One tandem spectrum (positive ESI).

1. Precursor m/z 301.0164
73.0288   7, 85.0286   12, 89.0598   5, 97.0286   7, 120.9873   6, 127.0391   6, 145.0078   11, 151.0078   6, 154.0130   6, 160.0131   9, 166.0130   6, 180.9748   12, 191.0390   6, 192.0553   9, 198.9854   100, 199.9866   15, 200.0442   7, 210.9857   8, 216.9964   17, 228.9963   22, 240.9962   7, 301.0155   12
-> By mass alone: 85.0286 C4H5O2+, 73.0288 C3H5O2+. No formula scored well. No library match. Retention 18 s.

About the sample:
Source: Homo sapiens
MS platform: Q Exactive
Material: feces
Time: day 8
Extract: ethanol-water (9:1)
Method: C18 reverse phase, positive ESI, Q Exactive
